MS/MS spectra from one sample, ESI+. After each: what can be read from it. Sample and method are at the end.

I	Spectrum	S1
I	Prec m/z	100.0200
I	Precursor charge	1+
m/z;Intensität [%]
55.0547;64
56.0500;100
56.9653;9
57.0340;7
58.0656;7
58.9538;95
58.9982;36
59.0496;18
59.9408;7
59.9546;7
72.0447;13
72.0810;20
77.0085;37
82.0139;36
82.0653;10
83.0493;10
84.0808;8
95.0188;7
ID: Not annotated. Retention time: 0.3 min.

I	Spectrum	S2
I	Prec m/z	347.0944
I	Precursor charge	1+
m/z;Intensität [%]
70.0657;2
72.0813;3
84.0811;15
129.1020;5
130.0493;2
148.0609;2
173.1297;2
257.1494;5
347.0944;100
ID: Small ions: 129.1020 C6H13N2O+, 84.0811 C5H10N+, 72.0813 C4H10N+, 70.0657 C4H8N+. Possible markers: 84.0811 (lysine or pipecolate immonium), 70.0657 (proline immonium). Retention time: 0.3 min.

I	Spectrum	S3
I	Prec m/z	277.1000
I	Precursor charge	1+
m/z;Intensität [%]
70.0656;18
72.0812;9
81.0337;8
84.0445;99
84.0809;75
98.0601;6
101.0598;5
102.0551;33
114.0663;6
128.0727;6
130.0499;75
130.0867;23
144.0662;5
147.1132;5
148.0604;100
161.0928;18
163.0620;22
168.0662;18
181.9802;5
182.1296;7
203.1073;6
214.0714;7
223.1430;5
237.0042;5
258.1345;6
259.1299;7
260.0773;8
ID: Tentatively .gamma.-Glutamyl-L-glutamic Acid, NC(CCC(=O)NC(CCC(=O)O)C(=O)O)C(=O)O or a related isomer (C10H16N2O7, [M+H]+). Confidence 0.58. Retention time: 0.3 min.
Fragment ions: 260.0773 = C10H14NO7+ loss of NH3; 214.0714 = C9H12NO5+ loss of CH5NO2; 168.0662 = C8H10NO3+; 163.0620 = C9H9NO2+•; 161.0928 = C6H13N2O3+; 148.0604 = C5H10NO4+; 147.1132 = C6H15N2O2+; 144.0662 = C6H10NO3+; 130.0867 = C6H12NO2+; 130.0499 = C5H8NO3+; 102.0551 = C4H8NO2+; 101.0598 = C5H9O2+; 98.0601 = C5H8NO+; 84.0809 = C5H10N+; 84.0445 = C4H6NO+; 81.0337 = C5H5O+; 72.0812 = C4H10N+; 70.0656 = C4H8N+

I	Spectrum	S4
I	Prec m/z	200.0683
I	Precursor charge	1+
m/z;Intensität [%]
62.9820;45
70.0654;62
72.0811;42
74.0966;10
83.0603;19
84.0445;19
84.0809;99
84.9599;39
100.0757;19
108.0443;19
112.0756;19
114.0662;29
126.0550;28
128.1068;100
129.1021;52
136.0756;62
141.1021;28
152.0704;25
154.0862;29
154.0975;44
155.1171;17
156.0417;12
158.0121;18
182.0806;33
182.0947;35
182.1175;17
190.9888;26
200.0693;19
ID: The ion is C7H15KNO3+. This ion alone may not settle the call. Retention time: 0.3 min.

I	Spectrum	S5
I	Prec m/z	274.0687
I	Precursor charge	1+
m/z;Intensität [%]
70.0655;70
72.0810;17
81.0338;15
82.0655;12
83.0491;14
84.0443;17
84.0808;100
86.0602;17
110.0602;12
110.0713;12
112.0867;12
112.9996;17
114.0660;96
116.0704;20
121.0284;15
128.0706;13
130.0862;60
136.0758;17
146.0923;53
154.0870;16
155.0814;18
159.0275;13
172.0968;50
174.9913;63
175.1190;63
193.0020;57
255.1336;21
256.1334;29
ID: Best ion formula, uncertain: C9H17KNO6+. This ion alone may not settle the call. Confidence 0.68. Retention time: 0.3 min.
Fragment ions: 172.0968 = C8H14NO3+; 154.0870 = C8H12NO2+; 136.0758 = C8H10NO+; 130.0862 = C6H12NO2+; 128.0706 = C6H10NO2+; 121.0284 = C7H5O2+; 112.9996 = C3H6KO2+; 110.0602 = C6H8NO+; 86.0602 = C4H8NO+; 84.0808 = C5H10N+; 84.0443 = C4H6NO+; 83.0491 = C5H7O+; 82.0655 = C5H8N+; 81.0338 = C5H5O+; 72.0810 = C4H10N+; 70.0655 = C4H8N+

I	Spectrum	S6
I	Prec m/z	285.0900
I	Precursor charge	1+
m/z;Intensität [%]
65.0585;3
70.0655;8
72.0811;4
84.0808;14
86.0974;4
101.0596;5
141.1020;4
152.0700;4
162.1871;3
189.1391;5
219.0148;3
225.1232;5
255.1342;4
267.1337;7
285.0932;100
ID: Small ions: 141.1020 C7H13N2O+, 101.0596 C5H9O2+, 84.0808 C5H10N+, 72.0811 C4H10N+, 70.0655 C4H8N+. Possible markers: 84.0808 (lysine or pipecolate immonium), 70.0655 (proline immonium). Retention time: 0.4 min.

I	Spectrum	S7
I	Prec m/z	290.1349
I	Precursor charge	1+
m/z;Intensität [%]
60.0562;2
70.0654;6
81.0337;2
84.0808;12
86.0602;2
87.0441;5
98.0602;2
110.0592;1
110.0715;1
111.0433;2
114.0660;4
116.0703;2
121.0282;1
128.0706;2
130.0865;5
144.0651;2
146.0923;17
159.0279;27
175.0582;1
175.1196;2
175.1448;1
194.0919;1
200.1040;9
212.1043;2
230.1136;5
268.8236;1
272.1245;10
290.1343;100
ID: The ion is C11H20N3O6+. A better scan would help confirm this. Confidence 0.91. Retention time: 0.3 min.
Fragment ions: 290.1343 = C11H20N3O6+ precursor; 272.1245 = C11H18N3O5+ loss of H2O; 230.1136 = C9H16N3O4+ loss of C2H4O2; 194.0919 = C9H12N3O2+ loss of C2H8O4; 175.1448 = C8H19N2O2+; 146.0923 = C5H12N3O2+; 144.0651 = C6H10NO3+; 130.0865 = C6H12NO2+; 128.0706 = C6H10NO2+; 121.0282 = C7H5O2+; 116.0703 = C5H10NO2+; 114.0660 = C4H8N3O+; 111.0433 = C6H7O2+; 110.0715 = C5H8N3+; 110.0592 = C6H8NO+; 98.0602 = C5H8NO+; 87.0441 = C4H7O2+; 86.0602 = C4H8NO+; 84.0808 = C5H10N+; 81.0337 = C5H5O+; 70.0654 = C4H8N+

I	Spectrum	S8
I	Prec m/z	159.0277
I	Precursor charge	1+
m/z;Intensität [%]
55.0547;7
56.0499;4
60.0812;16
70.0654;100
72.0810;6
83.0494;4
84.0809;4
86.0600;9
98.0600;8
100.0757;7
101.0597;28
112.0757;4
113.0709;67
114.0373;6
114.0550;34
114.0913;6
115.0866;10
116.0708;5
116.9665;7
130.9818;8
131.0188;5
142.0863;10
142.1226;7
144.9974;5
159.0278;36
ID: Best ion formula, uncertain: C5H4N4NaO+. May be an in-source fragment. Some main peaks are unassigned, so the spectrum may be mixed. Retention time: 0.4 min.

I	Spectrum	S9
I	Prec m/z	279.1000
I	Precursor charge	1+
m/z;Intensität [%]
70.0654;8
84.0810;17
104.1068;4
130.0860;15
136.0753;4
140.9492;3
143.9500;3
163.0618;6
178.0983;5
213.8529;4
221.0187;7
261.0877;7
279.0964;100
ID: Small ions: 136.0753 C8H10NO+, 130.0860 C6H12NO2+, 104.1068 C5H14NO+, 84.0810 C5H10N+, 70.0654 C4H8N+. Possible markers: 136.0753 (tyrosine immonium), 104.1068 (choline), 84.0810 (lysine or pipecolate immonium). Retention time: 0.4 min.

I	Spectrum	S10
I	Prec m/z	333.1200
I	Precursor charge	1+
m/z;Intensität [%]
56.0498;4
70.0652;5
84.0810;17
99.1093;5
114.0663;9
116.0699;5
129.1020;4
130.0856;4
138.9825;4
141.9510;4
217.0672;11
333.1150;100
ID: Small ions: 129.1020 C6H13N2O+, 114.0663 C4H8N3O+, 84.0810 C5H10N+, 70.0652 C4H8N+, 56.0498 C3H6N+. Possible markers: 84.0810 (lysine or pipecolate immonium), 70.0652 (proline immonium). Retention time: 0.4 min.

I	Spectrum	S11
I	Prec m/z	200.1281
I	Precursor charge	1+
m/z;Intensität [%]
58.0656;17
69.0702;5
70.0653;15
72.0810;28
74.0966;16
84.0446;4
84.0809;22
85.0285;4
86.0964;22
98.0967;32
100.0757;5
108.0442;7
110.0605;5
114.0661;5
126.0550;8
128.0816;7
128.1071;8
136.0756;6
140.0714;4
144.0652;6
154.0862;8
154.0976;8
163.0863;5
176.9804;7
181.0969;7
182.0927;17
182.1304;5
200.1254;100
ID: Losses from the precursor: C2H6O to 154.0862, C4H8 to 144.0652. Formula candidates: C10H18NO3+, score 0.53. Assuming C10H18NO3+: peaks explained: 154.0862 C8H12NO2+, 144.0652 C6H10NO3+, 140.0714 C7H10NO2+, 136.0756 C8H10NO+, 128.1071 C7H14NO+, 126.0550 C6H8NO2+, 110.0605 C6H8NO+, 108.0442 C6H6NO+, 100.0757 C5H10NO+, 98.0967 C6H12N+, 86.0964 C5H12N+, 85.0285 C4H5O2+, 84.0809 C5H10N+, 84.0446 C4H6NO+, 74.0966 C4H12N+, 72.0810 C4H10N+, 70.0653 C4H8N+, 69.0702 C5H9+, 58.0656 C3H8N+. Retention time: 0.4 min.

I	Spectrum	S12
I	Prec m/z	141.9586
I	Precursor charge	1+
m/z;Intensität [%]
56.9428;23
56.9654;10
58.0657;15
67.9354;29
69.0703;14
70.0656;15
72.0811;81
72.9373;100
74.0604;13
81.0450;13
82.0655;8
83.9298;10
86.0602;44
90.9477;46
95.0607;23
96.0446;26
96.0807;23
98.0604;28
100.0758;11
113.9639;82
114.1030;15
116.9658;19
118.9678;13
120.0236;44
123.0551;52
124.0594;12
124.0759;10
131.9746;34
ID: Reads as iron adduct ion (FeC3H4NO2+). A better scan would help confirm this. Confidence 0.94. Retention time: 0.4 min.

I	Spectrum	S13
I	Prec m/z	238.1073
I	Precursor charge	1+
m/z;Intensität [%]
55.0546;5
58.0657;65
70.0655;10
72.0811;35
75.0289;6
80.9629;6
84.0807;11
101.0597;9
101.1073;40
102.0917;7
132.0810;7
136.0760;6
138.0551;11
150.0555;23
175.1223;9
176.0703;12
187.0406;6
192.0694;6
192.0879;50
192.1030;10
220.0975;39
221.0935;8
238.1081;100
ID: Ion C12H16NO4+, likely [M+H]+ of C12H15NO4; structure open. Confidence 0.89. Retention time: 0.4 min.
Fragment ions: 238.1081 = C12H16NO4+ precursor; 220.0975 = C12H14NO3+ loss of H2O; 176.0703 = C10H10NO2+ loss of C2H6O2; 150.0555 = C8H8NO2+ loss of C4H8O2; 138.0551 = C7H8NO2+; 136.0760 = C8H10NO+; 132.0810 = C9H10N+; 102.0917 = C5H12NO+; 101.0597 = C5H9O2+; 84.0807 = C5H10N+; 72.0811 = C4H10N+; 70.0655 = C4H8N+; 58.0657 = C3H8N+; 55.0546 = C4H7+
Structure candidates for C12H15NO4 [M+H]+, most likely first: 4-(4-carboxybutylamino)benzoic acid, O=C(O)CCCCNc1ccc(C(=O)O)cc1: 15%; something else: 85%

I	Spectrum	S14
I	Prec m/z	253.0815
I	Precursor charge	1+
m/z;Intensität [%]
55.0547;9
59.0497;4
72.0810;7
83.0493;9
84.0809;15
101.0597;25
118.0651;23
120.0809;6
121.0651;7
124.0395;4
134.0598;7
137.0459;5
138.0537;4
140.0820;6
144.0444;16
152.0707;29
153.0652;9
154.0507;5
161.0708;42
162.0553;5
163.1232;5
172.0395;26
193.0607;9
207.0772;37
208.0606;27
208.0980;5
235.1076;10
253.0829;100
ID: Ion C11H13N2O5+, likely [M+H]+ of C11H12N2O5; structure open. Confidence 0.82. Retention time: 0.4 min.
Fragment ions: 253.0829 = C11H13N2O5+ precursor; 208.0606 = C10H10NO4+ loss of CH3NO; 207.0772 = C10H11N2O3+ loss of CH2O2; 193.0607 = C9H9N2O3+ loss of C2H4O2; 172.0395 = C10H6NO2+ loss of CH7NO3; 162.0553 = C9H8NO2+ loss of C2H5NO3; 161.0708 = C9H9N2O+ loss of C2H4O4; 154.0507 = C7H8NO3+ loss of C4H5NO2; 153.0652 = C7H9N2O2+; 152.0707 = C8H10NO2+; 144.0444 = C9H6NO+; 134.0598 = C8H8NO+; 124.0395 = C6H6NO2+; 121.0651 = C8H9O+; 120.0809 = C8H10N+; 118.0651 = C8H8N+; 101.0597 = C5H9O2+; 84.0809 = C5H10N+; 83.0493 = C5H7O+; 59.0497 = C3H7O+; 55.0547 = C4H7+
Structure candidates for C11H12N2O5 [M+H]+, most likely first: 2-[(2-aminobenzoyl)amino]butanedioic acid, Nc1ccccc1C(=O)NC(CC(=O)O)C(=O)O: 10%; something else: 90%

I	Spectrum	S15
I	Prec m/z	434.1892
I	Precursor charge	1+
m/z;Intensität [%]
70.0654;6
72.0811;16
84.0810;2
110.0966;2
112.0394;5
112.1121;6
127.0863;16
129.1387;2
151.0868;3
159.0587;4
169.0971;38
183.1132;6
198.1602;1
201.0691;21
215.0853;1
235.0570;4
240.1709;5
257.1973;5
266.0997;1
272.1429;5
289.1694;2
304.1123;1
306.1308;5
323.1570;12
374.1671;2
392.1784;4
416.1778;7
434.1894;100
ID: Ion C17H32N5O4S2+, likely [M+H]+ of C17H31N5O4S2; structure open. Class: Carboxylic acids and derivatives. Confidence 0.87. Retention time: 0.4 min.
Fragment ions: 434.1894 = C17H32N5O4S2+ precursor; 416.1778 = C17H30N5O3S2+ loss of H2O; 392.1784 = C15H30N5O3S2+ loss of C2H2O; 374.1671 = C15H28N5O2S2+ loss of C2H4O2; 323.1570 = C12H27N4O2S2+; 306.1308 = C12H24N3O2S2+; 289.1694 = C12H25N4O2S+; 272.1429 = C12H22N3O2S+; 257.1973 = C12H25N4O2+; 240.1709 = C12H22N3O2+; 183.1132 = C9H15N2O2+; 169.0971 = C8H13N2O2+; 159.0587 = C6H11N2OS+; 151.0868 = C8H11N2O+; 129.1387 = C7H17N2+; 127.0863 = C6H11N2O+; 112.1121 = C7H14N+; 112.0394 = C5H6NO2+; 110.0966 = C7H12N+; 84.0810 = C5H10N+; 72.0811 = C4H10N+; 70.0654 = C4H8N+

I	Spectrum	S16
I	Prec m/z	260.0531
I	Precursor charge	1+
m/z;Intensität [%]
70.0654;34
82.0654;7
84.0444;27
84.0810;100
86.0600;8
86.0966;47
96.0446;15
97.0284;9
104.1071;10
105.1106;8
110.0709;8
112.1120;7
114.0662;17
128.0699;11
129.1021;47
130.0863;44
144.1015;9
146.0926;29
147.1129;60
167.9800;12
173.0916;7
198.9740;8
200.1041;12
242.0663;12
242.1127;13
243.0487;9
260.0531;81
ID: Best ion formula, uncertain: C11H11NNaO5+. This ion alone may not settle the call. Retention time: 0.3 min.

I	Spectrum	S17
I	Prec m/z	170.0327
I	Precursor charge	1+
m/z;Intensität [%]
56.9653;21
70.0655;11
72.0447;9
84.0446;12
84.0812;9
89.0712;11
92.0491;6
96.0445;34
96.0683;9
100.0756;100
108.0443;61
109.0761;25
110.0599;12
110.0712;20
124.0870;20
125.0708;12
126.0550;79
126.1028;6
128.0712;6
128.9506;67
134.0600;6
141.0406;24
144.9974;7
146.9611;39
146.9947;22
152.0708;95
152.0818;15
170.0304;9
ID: Reads as inorganic or metal-containing ion. A better scan would help confirm this. Confidence 0.78. Retention time: 0.3 min.

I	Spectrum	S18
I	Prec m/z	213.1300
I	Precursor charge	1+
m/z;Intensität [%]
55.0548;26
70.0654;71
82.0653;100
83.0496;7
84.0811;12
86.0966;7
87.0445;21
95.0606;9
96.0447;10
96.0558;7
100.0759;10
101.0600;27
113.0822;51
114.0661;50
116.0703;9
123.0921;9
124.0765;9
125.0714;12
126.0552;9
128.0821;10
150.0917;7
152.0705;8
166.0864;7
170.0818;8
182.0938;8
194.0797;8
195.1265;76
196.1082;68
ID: Small ions: 116.0703 C5H10NO2+, 83.0496 C5H7O+. Retention time: 0.4 min.

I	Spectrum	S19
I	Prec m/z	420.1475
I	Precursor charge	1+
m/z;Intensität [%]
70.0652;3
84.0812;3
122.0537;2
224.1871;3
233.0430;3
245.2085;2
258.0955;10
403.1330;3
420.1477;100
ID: Best ion formula, uncertain: C15H27NNaO11+. A better scan would help confirm this. Confidence 0.79. Retention time: 0.4 min.
Fragment ions: 420.1477 = C15H27NNaO11+ precursor; 258.0955 = C9H17NNaO6+; 84.0812 = C5H10N+; 70.0652 = C4H8N+
Structure candidates for C15H27NO11 [M+Na]+, most likely first: COC1OC(CO)C(O)C(OC2OC(CO)C(O)C(O)C2O)C1NC(C)=O: 12%; beta-Galp-(1->4)-GlcpNAc-OMe, COC1OC(CO)C(OC2OC(CO)C(O)C(O)C2O)C(O)C1NC(C)=O: 8%; COCC1OC(O)C(NC(C)=O)C(OC2OC(CO)C(O)C(O)C2O)C1O: 5%; C=C(N)COCC1OC(OC2(CO)OC(CO)C(O)C2O)C(O)C(O)C1O: 4%; something else: 71%

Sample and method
Organism or sample type: Rattus
Mass spectrometer: Q Exactive
Preparation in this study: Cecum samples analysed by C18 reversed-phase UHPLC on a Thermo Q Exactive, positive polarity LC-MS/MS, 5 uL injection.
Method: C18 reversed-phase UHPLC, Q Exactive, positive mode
Material: cecum
Data set: SEED - Rat Cecum
Repository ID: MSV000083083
